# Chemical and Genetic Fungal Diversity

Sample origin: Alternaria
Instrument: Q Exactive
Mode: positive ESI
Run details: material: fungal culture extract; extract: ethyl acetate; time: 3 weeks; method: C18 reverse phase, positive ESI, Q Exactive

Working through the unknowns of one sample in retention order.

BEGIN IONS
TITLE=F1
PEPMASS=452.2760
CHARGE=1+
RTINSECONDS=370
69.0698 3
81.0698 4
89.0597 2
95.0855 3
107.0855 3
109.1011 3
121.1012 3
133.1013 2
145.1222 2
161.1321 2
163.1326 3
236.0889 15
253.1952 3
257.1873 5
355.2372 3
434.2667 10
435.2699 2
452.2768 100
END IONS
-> [M+Na]+ of C26H39NO4; probably Antibiotic PF 1052, CCC(C)C1C(=O)C(=C(O)C2C3C(C)CC(C)CC3C=CC2C2(C)OC2C)C(=O)N1C or a near isomer. Estimated probability 0.79.
Ranked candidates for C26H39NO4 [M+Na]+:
- Antibiotic PF 1052, CCC(C)C1C(=O)C(=C(O)C2C3C(C)CC(C)CC3C=CC2C2(C)OC2C)C(=O)N1C 0.40
- C=C(C(C)O)C1C=CC2CC(C)CC(C)C2C1C(O)=C1C(=O)C(C(C)CC)N(C)C1=O 0.04
- Myceliothermophin F, CC=C(C)C1C(C)=CC2(C)CC(C)(O)CCC2C1C(=O)C1=CC(O)(CC(C)C)NC1=O 0.03
- none of these 0.53
Fragment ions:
- 452.2768: C26H39NNaO4+ precursor
- 434.2667: C26H37NNaO3+ (H2O lost)
- 257.1873: C16H26NaO+
- 253.1952: C19H25+
- 236.0889: C10H15NNaO4+
- 163.1326: C8H19O3+
- 161.1321: C12H17+
- 145.1222: C8H17O2+
- 133.1013: C10H13+
- 109.1011: C8H13+
- 107.0855: C8H11+
- 95.0855: C7H11+
- 81.0698: C6H9+
- 69.0698: C5H9+

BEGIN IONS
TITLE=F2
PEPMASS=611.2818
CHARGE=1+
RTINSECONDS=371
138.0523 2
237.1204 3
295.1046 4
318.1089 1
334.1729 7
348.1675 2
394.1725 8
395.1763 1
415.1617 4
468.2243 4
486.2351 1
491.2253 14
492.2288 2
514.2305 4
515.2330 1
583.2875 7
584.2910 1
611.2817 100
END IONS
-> Tentative composition C33H40N4NaO6+. Estimated probability 0.58.
Ranked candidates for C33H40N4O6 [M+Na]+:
- CC(C)C1NC(=O)C2CCCN2C(=O)C(Cc2ccccc2)NC(=O)C(Cc2ccccc2)OC(=O)C2CCCN2C1=O (in silico) 0.13
- none of these 0.87
Fragment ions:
- 611.2817: C33H40N4NaO6+ precursor
- 583.2875: C32H40N4NaO5+ (CO lost)
- 514.2305: C28H33N3NaO5+ (C5H7NO lost)
- 491.2253: C25H32N4NaO5+
- 486.2351: C27H33N3NaO4+
- 468.2243: C27H31N3NaO3+
- 394.1725: C20H25N3NaO4+
- 348.1675: C19H23N3NaO2+
- 334.1729: C15H25N3NaO4+
- 295.1046: C15H16N2NaO3+
- 237.1204: C10H18N2NaO3+
- 138.0523: C5H9NNaO2+

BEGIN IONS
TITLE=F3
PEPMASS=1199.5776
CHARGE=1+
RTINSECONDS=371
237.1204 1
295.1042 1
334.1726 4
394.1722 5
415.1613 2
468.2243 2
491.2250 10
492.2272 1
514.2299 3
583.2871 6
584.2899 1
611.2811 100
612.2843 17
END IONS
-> Ion formula C66H80N8NaO12+; adduct and structure open. This ion alone may not settle the call. Some main peaks are unassigned, so the spectrum may be mixed.

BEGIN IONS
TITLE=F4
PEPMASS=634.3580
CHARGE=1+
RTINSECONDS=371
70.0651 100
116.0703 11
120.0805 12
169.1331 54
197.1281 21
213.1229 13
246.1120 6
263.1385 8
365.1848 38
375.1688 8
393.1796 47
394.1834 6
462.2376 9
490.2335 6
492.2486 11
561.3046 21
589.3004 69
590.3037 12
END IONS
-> Tentative composition C35H48N5O6+. Estimated probability 0.51.
Fragment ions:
- 589.3004: C33H41N4O6+ (C2H7N lost)
- 561.3046: C32H41N4O5+ (C3H7NO lost)
- 492.2486: C28H34N3O5+
- 490.2335: C28H32N3O5+
- 462.2376: C27H32N3O4+
- 393.1796: C23H25N2O4+
- 375.1688: C23H23N2O3+
- 365.1848: C22H25N2O3+
- 263.1385: C14H19N2O3+
- 246.1120: C14H16NO3+
- 213.1229: C10H17N2O3+
- 197.1281: C10H17N2O2+
- 169.1331: C9H17N2O+
- 120.0805: C8H10N+
- 116.0703: C5H10NO2+
- 70.0651: C4H8N+

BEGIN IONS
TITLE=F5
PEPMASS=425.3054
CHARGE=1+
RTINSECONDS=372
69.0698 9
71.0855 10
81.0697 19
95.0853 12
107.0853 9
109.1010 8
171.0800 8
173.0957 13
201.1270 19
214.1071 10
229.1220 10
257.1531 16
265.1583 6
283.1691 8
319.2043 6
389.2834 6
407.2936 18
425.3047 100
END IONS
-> Tentative composition C28H41O3+. Estimated probability 0.59.
Fragment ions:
- 425.3047: C28H41O3+ precursor
- 407.2936: C28H39O2+ (H2O lost)
- 389.2834: C28H37O+ (2 H2O lost)
- 283.1691: C19H23O2+
- 265.1583: C19H21O+
- 257.1531: C17H21O2+
- 229.1220: C15H17O2+
- 201.1270: C14H17O+
- 173.0957: C12H13O+
- 171.0800: C12H11O+
- 109.1010: C8H13+
- 107.0853: C8H11+
- 95.0853: C7H11+
- 81.0697: C6H9+
- 71.0855: C5H11+
- 69.0698: C5H9+

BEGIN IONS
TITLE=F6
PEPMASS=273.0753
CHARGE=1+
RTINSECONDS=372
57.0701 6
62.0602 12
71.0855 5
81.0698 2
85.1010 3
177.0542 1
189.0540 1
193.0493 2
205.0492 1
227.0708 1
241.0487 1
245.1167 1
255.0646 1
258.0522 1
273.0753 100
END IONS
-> Likely formula C15H12O5 ([M+H]+, ion C15H13O5+).

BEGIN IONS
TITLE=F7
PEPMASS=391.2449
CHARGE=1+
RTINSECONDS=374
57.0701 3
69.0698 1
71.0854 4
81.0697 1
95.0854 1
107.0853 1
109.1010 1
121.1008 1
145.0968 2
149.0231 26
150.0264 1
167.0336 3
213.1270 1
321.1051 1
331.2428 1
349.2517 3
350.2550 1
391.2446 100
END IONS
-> Tentative composition C21H36NaO5+. A better scan would help confirm this. Estimated probability 0.81.
Fragment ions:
- 391.2446: C21H36NaO5+ precursor
- 167.0336: C8H7O4+
- 149.0231: C8H5O3+
- 95.0854: C7H11+
- 81.0697: C6H9+
- 71.0854: C5H11+
- 57.0701: C4H9+

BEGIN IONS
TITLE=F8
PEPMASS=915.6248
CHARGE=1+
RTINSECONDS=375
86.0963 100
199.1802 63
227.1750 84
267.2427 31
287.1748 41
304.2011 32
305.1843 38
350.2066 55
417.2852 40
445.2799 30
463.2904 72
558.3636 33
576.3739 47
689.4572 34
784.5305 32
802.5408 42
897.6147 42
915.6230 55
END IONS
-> Tentative composition C48H83N8O9+. A better scan would help confirm this. Estimated probability 0.75.
Fragment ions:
- 915.6230: C48H83N8O9+ precursor
- 897.6147: C48H81N8O8+ (H2O lost)
- 802.5408: C42H72N7O8+
- 784.5305: C42H70N7O7+
- 689.4572: C36H61N6O7+
- 576.3739: C30H50N5O6+
- 350.2066: C18H28N3O4+
- 305.1843: C15H23N5O2+•
- 304.2011: C17H26N3O2+
- 287.1748: C17H23N2O2+
- 267.2427: C16H31N2O+
- 227.1750: C12H23N2O2+
- 199.1802: C11H23N2O+
- 86.0963: C5H12N+

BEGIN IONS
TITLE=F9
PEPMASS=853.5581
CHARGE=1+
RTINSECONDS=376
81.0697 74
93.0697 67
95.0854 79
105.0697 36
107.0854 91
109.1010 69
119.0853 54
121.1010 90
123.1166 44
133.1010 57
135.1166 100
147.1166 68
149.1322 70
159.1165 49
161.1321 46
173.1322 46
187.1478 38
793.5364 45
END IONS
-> Tentative composition C54H77O8+. This ion alone may not settle the call. Estimated probability 0.83.
Fragment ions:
- 793.5364: C52H73O6+ (C2H4O2 lost)
- 187.1478: C14H19+
- 173.1322: C13H17+
- 161.1321: C12H17+
- 159.1165: C12H15+
- 149.1322: C11H17+
- 147.1166: C11H15+
- 135.1166: C10H15+
- 133.1010: C10H13+
- 123.1166: C9H15+
- 119.0853: C9H11+
- 109.1010: C8H13+
- 107.0854: C8H11+
- 105.0697: C8H9+
- 95.0854: C7H11+
- 93.0697: C7H9+
- 81.0697: C6H9+

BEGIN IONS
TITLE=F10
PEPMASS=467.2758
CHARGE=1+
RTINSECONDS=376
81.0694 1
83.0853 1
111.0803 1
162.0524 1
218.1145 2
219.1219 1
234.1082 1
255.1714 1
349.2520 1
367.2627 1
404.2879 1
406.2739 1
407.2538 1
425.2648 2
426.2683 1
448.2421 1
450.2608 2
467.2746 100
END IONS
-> Ion formula C27H40NaO5+; adduct and structure open. A better scan would help confirm this. Estimated probability 0.95.
Ranked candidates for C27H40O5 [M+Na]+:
- COC(=O)CCC(C)C1CCC2C3CCC4CC(OC(C)=O)CCC4(C)C3=CC(=O)C12C 0.10
- none of these 0.90
Fragment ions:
- 467.2746: C27H40NaO5+ precursor
- 425.2648: C25H38NaO4+ (C2H2O lost)
- 407.2538: C25H36NaO3+ (C2H4O2 lost)
- 367.2627: C25H35O2+
- 349.2520: C25H33O+
- 255.1714: C16H24NaO+
- 219.1219: C10H19O5+
- 111.0803: C7H11O+
- 83.0853: C6H11+
- 81.0694: C6H9+

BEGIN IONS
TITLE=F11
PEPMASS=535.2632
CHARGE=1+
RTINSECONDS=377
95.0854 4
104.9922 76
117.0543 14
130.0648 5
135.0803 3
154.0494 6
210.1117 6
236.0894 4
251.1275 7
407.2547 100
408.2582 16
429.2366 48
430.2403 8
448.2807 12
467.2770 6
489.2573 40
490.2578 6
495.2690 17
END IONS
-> Precursor loses CH2O2 to 489.2573. Low-mass fragments fit 154.0494 C7H8NO3+, 117.0543 C5H9O3+.

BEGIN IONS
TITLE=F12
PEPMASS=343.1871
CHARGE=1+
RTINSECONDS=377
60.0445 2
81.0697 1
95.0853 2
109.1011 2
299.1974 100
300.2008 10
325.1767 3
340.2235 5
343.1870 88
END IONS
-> Likely formula C19H28O4 ([M+Na]+, ion C19H28NaO4+). Estimated probability 0.78.
Fragment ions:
- 343.1870: C19H28NaO4+ precursor
- 299.1974: C18H28NaO2+ (CO2 lost)

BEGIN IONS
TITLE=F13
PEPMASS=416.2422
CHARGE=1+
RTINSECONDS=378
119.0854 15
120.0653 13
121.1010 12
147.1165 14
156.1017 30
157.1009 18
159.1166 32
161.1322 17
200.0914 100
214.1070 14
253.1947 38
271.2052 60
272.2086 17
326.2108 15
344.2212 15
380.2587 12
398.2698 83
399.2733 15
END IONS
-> Likely formula C24H33NO5 ([M+H]+, ion C24H34NO5+). Estimated probability 0.78.
Fragment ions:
- 344.2212: C21H30NO3+ (C3H4O2 lost)
- 326.2108: C21H28NO2+ (C3H6O3 lost)
- 271.2052: C19H27O+
- 253.1947: C19H25+
- 214.1070: C10H16NO4+
- 200.0914: C9H14NO4+
- 161.1322: C12H17+
- 159.1166: C12H15+
- 157.1009: C12H13+
- 156.1017: C8H14NO2+
- 147.1165: C11H15+
- 120.0653: C4H10NO3+
- 119.0854: C9H11+

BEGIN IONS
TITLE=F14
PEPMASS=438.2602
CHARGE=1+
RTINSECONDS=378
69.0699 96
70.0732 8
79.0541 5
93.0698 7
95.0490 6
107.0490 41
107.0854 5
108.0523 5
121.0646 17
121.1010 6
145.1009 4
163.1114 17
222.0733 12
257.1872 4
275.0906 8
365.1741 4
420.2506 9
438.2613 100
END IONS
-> Likely formula C25H37NO4 ([M+Na]+, ion C25H37NNaO4+). A better scan would help confirm this. Estimated probability 0.75.
Fragment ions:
- 438.2613: C25H37NNaO4+ precursor
- 420.2506: C25H35NNaO3+ (H2O lost)
- 257.1872: C16H26NaO+
- 222.0733: C9H13NNaO4+
- 163.1114: C11H15O+
- 121.0646: C8H9O+
- 107.0854: C8H11+
- 107.0490: C7H7O+
- 95.0490: C6H7O+
- 93.0698: C7H9+
- 79.0541: C6H7+
- 69.0699: C5H9+

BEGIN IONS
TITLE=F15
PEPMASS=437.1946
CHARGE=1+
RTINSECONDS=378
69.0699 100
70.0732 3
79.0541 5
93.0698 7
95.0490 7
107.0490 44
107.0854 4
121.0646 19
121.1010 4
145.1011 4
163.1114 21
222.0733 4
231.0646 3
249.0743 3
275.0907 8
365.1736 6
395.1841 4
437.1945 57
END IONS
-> Tentative composition C26H29O6+. Estimated probability 0.56.
Fragment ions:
- 437.1945: C26H29O6+ precursor
- 365.1736: C23H25O4+ (C3H4O2 lost)
- 275.0907: C15H15O5+
- 163.1114: C11H15O+
- 121.0646: C8H9O+
- 107.0490: C7H7O+
- 95.0490: C6H7O+
- 93.0698: C7H9+
- 79.0541: C6H7+
- 69.0699: C5H9+

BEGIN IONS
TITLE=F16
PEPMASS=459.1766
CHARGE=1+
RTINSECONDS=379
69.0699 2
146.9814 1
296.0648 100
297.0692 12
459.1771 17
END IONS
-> Likely formula C26H28O6 ([M+Na]+, ion C26H28NaO6+). Estimated probability 0.86.
Fragment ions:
- 459.1771: C26H28NaO6+ precursor
- 296.0648: C15H13NaO5+•

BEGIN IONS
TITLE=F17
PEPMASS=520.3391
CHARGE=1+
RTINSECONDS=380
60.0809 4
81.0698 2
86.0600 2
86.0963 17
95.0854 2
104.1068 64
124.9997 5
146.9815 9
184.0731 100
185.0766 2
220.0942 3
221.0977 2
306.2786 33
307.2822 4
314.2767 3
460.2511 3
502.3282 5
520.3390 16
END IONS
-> Likely formula C26H50NO7P ([M+H]+, ion C26H51NO7P+). Estimated probability 0.93.
Fragment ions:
- 520.3390: C26H51NO7P+ precursor
- 502.3282: C26H49NO6P+ (H2O lost)
- 306.2786: C20H36NO+
- 184.0731: C5H15NO4P+
- 124.9997: C2H6O4P+
- 104.1068: C5H14NO+
- 86.0963: C5H12N+
- 60.0809: C3H10N+

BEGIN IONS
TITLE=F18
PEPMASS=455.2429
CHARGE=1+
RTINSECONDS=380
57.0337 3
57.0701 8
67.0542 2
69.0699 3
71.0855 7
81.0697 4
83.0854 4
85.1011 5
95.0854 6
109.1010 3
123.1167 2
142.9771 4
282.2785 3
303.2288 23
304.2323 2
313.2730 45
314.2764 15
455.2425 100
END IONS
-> Likely formula C22H40O6S ([M+Na]+, ion C22H40NaO6S+). This ion alone may not settle the call. Estimated probability 0.87.
Fragment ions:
- 455.2425: C22H40NaO6S+ precursor
- 313.2730: C19H37O3+
- 303.2288: C18H32NaO2+
- 142.9771: C3H4NaO3S+
- 123.1167: C9H15+
- 109.1010: C8H13+
- 95.0854: C7H11+
- 85.1011: C6H13+
- 83.0854: C6H11+
- 81.0697: C6H9+
- 71.0855: C5H11+
- 69.0699: C5H9+
- 67.0542: C5H7+
- 57.0701: C4H9+
- 57.0337: C3H5O+

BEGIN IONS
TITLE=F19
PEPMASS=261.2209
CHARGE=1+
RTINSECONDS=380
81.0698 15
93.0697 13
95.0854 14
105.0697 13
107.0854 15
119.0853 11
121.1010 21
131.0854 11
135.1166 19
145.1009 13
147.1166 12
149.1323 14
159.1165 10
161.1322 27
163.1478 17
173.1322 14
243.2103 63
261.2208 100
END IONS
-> A weak lead: FA 18:3, C18H30O2, [M+H-H2O]+. Estimated probability 0.56.
Fragment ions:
- 261.2208: C18H29O+ precursor
- 243.2103: C18H27+ (H2O lost)
- 173.1322: C13H17+ (C5H12O lost)
- 163.1478: C12H19+ (C6H10O lost)
- 161.1322: C12H17+
- 159.1165: C12H15+
- 149.1323: C11H17+
- 147.1166: C11H15+
- 145.1009: C11H13+
- 135.1166: C10H15+
- 131.0854: C10H11+
- 119.0853: C9H11+
- 107.0854: C8H11+
- 105.0697: C8H9+
- 95.0854: C7H11+
- 93.0697: C7H9+
- 81.0698: C6H9+

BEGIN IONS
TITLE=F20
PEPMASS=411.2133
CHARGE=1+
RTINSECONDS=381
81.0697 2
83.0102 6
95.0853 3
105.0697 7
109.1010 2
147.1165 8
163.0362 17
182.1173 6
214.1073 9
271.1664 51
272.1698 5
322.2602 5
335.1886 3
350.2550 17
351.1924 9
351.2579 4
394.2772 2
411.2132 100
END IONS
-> Likely formula C23H32O5 ([M+Na]+, ion C23H32NaO5+). Estimated probability 0.89.
Ranked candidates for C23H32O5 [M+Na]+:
- Tricycloalternarene b, CC(=O)OCC(C)=CCCC(C)C1=CCC2(C)OC3=C(CC12)C(=O)C(O)CC3 0.11
- none of these 0.89
Fragment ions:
- 411.2132: C23H32NaO5+ precursor
- 351.1924: C21H28NaO3+ (C2H4O2 lost)
- 271.1664: C16H24NaO2+
- 163.0362: C7H8NaO3+
- 147.1165: C11H15+
- 109.1010: C8H13+
- 105.0697: C8H9+
- 95.0853: C7H11+
- 83.0102: C2H4NaO2+
- 81.0697: C6H9+

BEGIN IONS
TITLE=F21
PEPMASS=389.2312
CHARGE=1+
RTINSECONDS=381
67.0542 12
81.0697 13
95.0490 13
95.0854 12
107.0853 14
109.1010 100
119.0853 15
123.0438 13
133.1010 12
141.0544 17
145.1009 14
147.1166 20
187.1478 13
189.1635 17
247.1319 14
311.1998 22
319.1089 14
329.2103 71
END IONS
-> Likely formula C23H32O5 ([M+H]+, ion C23H33O5+). Likely class: Prenol lipids. Estimated probability 0.89.
Ranked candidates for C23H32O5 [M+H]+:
- Tricycloalternarene b, CC(=O)OCC(C)=CCCC(C)C1=CCC2(C)OC3=C(CC12)C(=O)C(O)CC3 0.11
- CC(=O)OC(C)(C)C=CCC(C)C1=CCC2(C)OC3=C(CC12)C(=O)C(O)CC3 (in silico) 0.04
- CC(=O)OCC(C)=CCCC(C)C1=CCC2(C)OC3=C(CC12)C(=O)CCC3O (in silico) 0.04
- none of these 0.81
Fragment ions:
- 329.2103: C21H29O3+ (C2H4O2 lost)
- 311.1998: C21H27O2+ (C2H6O3 lost)
- 247.1319: C15H19O3+
- 189.1635: C14H21+
- 187.1478: C14H19+
- 147.1166: C11H15+
- 145.1009: C11H13+
- 141.0544: C7H9O3+
- 133.1010: C10H13+
- 123.0438: C7H7O2+
- 119.0853: C9H11+
- 109.1010: C8H13+
- 107.0853: C8H11+
- 95.0854: C7H11+
- 95.0490: C6H7O+
- 81.0697: C6H9+
- 67.0542: C5H7+

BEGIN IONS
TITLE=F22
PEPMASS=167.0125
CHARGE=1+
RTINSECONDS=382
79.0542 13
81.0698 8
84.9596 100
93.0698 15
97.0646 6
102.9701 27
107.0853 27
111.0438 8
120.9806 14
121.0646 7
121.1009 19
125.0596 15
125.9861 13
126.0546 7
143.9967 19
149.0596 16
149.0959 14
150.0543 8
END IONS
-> Reads as calcium adduct ion (CaC5H7N2O2+). Estimated probability 0.54.

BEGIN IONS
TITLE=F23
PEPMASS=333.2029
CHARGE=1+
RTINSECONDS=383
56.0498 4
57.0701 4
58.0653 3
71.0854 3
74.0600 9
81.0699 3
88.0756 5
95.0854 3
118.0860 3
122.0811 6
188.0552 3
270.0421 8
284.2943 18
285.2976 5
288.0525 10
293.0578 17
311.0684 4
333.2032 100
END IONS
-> Tentative composition C18H30NaO4+. A better scan would help confirm this.

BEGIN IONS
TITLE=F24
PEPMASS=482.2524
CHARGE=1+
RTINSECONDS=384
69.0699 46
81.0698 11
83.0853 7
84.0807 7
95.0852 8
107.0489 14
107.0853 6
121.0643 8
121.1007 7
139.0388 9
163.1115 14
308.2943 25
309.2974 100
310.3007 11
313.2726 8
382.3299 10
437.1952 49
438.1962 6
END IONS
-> Tentative composition C28H36NO6+.

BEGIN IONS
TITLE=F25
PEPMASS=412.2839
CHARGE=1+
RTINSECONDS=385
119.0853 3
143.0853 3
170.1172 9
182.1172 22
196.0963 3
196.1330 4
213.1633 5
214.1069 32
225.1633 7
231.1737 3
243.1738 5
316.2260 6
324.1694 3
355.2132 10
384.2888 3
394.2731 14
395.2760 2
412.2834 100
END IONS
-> Ion formula C26H38NO3+; adduct and structure open. Estimated probability 0.99.
Fragment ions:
- 412.2834: C26H38NO3+ precursor
- 394.2731: C26H36NO2+ (H2O lost)
- 384.2888: C25H38NO2+ (CO lost)
- 355.2132: C22H29NO3+•
- 316.2260: C20H30NO2+ (C6H8O lost)
- 243.1738: C17H23O+
- 231.1737: C16H23O+
- 225.1633: C17H21+
- 213.1633: C16H21+
- 196.1330: C11H18NO2+
- 196.0963: C10H14NO3+
- 182.1172: C10H16NO2+
- 170.1172: C9H16NO2+
- 143.0853: C11H11+
- 119.0853: C9H11+
